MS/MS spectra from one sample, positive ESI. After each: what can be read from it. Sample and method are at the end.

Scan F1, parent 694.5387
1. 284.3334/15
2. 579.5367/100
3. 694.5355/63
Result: Ion formula C37H77NO8P+; adduct and structure open. RT 3.9 min.

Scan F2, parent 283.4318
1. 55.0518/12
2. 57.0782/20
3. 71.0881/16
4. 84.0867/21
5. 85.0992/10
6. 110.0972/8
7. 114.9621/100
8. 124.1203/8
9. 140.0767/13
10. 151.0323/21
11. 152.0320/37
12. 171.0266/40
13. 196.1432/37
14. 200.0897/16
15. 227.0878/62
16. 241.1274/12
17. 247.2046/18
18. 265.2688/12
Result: Unknown. RT 4.0 min.

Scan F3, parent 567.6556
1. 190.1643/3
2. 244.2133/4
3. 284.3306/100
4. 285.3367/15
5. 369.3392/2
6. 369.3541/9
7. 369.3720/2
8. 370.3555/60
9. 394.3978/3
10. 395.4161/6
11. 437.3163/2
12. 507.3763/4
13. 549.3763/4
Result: Tentative composition C38H83N2+. Class: Organonitrogen compounds. RT 4.0 min.
Peak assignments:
  284.3306 = C19H42N+

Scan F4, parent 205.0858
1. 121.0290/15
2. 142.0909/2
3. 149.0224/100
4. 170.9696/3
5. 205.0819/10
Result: [M+H-H2O]+ of C12H14O4; probably Monobutyl phthalate, CCCCOC(=O)c1ccccc1C(=O)O or a near isomer. Class: Benzene and substituted derivatives. RT 4.4 min.
Peak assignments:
  121.0290 = C7H5O2+ (C5H8O lost)
  149.0224 = C8H5O3+ (C4H8 lost)
Chance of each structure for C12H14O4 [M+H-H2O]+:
  Monobutyl phthalate, CCCCOC(=O)c1ccccc1C(=O)O: 39%
  something else: 61%

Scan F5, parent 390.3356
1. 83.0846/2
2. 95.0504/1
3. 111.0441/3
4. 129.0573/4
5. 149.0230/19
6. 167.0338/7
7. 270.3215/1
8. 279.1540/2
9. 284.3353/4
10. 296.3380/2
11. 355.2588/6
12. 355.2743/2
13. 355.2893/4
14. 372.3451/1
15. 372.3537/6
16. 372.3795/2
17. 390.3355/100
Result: Ion formula C23H45NNaO2+; adduct and structure open. This ion alone may not settle the call. RT 4.4 min.

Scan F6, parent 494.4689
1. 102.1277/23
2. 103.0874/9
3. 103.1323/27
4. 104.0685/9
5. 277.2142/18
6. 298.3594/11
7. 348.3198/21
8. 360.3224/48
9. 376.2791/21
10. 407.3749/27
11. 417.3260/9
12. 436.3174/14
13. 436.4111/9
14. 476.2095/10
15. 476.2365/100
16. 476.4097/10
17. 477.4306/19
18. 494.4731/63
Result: By mass alone: 103.0874 C4H11N2O+, 102.1277 C6H16N+. RT 4.5 min.

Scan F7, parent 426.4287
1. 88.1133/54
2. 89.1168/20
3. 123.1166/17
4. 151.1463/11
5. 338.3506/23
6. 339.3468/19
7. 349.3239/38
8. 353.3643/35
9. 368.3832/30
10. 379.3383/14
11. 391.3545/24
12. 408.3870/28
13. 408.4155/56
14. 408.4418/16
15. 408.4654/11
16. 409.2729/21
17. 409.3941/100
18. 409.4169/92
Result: Neutral losses: H2O to 408.4155. By mass alone: 123.1166 C9H15+. RT 4.5 min.

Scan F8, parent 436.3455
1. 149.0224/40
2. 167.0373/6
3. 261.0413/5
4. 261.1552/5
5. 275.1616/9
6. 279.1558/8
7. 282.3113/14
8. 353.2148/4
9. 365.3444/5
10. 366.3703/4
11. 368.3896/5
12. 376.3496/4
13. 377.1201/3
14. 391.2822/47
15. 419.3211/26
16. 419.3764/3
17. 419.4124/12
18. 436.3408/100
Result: Ion formula C26H46NO4+; adduct and structure open. A better scan would help confirm this. RT 5.2 min.

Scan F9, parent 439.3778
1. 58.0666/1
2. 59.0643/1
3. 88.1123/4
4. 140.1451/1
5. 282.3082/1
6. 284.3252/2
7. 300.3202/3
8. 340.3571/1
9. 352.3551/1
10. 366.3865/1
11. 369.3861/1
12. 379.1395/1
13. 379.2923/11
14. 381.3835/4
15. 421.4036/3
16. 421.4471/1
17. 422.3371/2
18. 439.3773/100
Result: Tentative composition C25H52NaO4+. This ion alone may not settle the call. RT 5.2 min.

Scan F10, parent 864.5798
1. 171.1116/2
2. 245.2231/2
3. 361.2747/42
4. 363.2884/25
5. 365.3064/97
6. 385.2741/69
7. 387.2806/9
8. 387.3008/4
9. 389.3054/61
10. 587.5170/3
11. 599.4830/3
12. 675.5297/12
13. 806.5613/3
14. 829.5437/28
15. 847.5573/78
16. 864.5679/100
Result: Tentative composition C48H83NO10P+. RT 5.2 min.
Peak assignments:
  361.2747 = C23H37O3+
  363.2884 = C23H39O3+
  365.3064 = C23H41O3+
  385.2741 = C25H37O3+
  389.3054 = C25H41O3+
  864.5679 = C48H83NO10P+ precursor

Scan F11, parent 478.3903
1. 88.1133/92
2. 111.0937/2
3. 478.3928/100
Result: Ion formula C29H52NO4+; adduct and structure open. A better scan would help confirm this. RT 5.3 min.

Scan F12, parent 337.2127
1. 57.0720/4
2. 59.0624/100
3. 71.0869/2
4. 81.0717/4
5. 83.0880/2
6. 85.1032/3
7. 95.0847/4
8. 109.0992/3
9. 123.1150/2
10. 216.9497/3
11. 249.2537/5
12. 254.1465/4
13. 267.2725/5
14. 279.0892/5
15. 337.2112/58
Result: Tentative composition C18H29N2O4+. This ion alone may not settle the call. RT 5.3 min.

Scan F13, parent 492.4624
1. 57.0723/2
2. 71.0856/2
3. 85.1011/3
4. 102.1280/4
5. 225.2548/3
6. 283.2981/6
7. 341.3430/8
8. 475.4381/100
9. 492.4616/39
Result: Tentatively CCCCCCCCCCCCCCCCOCC(C)OCC(C)OCC(C)OCC(C)O or a related isomer (C28H58O5, [M+NH4]+). RT 5.4 min.
Peak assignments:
  475.4381 = C28H59O5+ (NH3 lost)
  492.4616 = C28H62NO5+ precursor
Chance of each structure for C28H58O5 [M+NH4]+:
  CCCCCCCCCCCCCCCCOCC(C)OCC(C)OCC(C)OCC(C)O: 61%
  something else: 39%

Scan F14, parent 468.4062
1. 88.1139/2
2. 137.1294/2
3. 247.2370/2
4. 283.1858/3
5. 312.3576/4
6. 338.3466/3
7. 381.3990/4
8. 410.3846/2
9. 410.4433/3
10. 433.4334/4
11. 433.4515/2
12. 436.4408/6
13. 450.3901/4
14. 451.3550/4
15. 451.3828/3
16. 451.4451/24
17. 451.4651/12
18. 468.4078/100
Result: Not annotated. RT 5.5 min.

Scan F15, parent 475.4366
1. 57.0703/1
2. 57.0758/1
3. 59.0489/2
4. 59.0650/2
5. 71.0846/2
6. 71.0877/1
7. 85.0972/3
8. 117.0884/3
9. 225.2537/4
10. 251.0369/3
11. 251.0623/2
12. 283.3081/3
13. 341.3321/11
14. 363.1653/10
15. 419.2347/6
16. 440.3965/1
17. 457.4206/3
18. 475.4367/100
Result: By mass alone: 71.0846 C5H11+, 59.0489 C3H7O+, 57.0703 C4H9+. RT 5.5 min.

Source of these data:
Organism or sample type: Mus musculus
Study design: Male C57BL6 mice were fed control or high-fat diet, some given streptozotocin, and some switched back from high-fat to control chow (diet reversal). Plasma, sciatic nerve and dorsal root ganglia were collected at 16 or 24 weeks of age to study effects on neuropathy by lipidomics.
Strain: C57BL/6
Treatment: high-fat diet, diet reversed to control
Time: 24 weeks of age
Material: sciatic nerve
Project: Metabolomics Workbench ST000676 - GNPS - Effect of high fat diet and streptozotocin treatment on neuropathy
